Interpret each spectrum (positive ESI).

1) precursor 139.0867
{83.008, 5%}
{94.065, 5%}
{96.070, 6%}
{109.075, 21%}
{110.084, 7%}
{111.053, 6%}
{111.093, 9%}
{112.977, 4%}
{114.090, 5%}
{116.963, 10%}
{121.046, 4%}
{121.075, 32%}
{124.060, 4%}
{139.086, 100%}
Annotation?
C7H11N2O+; most likely C7H10N2O as [M+H]+. No structure assigned. Eluted at 0.6 min.
Peak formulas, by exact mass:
  94.065 = C6H8N+ (CH3NO lost)
  109.075 = C6H9N2+ (CH2O lost)
  111.093 = C6H11N2+ (CO lost)
  121.075 = C7H9N2+ (H2O lost)
  139.086 = C7H11N2O+ precursor

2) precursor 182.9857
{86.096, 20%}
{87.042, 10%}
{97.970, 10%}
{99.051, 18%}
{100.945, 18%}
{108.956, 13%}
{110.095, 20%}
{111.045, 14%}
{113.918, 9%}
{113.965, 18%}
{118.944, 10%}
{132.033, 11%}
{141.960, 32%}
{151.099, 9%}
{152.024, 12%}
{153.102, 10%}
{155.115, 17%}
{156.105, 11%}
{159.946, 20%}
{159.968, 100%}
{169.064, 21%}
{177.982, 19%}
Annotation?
Reads as inorganic or metal-containing ion. A better scan would help confirm this. Eluted at 0.6 min.

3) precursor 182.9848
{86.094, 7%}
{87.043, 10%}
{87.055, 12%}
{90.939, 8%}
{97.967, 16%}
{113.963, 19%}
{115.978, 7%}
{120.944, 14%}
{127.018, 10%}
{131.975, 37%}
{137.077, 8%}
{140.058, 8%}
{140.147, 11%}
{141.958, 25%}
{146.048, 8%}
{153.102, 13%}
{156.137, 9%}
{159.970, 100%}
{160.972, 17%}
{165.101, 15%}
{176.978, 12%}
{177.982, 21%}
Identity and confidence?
Reads as inorganic or metal-containing ion. A better scan would help confirm this. Eluted at 0.7 min.

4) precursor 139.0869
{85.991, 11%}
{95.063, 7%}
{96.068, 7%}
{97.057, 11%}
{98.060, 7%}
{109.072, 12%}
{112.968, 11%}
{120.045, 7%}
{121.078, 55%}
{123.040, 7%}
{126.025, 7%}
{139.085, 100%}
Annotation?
Best ion formula, uncertain: C7H11N2O+. Eluted at 0.7 min.

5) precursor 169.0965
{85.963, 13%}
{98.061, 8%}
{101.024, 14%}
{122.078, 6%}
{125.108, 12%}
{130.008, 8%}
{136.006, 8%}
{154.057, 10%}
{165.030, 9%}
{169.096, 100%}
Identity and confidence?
Best ion formula, uncertain: C8H13N2O2+. A better scan would help confirm this. Eluted at 0.7 min.

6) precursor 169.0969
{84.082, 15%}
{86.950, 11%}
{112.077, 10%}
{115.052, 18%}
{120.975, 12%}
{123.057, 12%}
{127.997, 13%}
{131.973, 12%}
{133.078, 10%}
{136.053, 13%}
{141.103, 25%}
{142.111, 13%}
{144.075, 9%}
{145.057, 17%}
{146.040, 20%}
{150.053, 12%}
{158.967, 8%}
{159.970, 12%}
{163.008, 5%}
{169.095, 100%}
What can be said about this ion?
Neutral losses: CO to 141.103. Eluted at 0.7 min.

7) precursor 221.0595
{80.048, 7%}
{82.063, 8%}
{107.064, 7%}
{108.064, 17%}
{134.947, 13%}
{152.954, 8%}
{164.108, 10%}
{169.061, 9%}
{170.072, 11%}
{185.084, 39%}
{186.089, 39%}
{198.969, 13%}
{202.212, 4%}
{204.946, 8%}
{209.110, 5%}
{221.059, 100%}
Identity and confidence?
Composition C10H10ClN4+; not identified further. A better scan would help confirm this. Eluted at 0.8 min.

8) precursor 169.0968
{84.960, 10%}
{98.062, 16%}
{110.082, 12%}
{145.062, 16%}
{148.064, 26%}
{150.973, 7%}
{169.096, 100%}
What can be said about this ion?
Best ion formula, uncertain: C8H13N2O2+. A better scan would help confirm this. Eluted at 0.8 min.

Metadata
Mass spectrometer: maXis 4G
This injection: run type: blank
Project: AMG Bloom Attack
Tags: bacteria, cultures, bloom
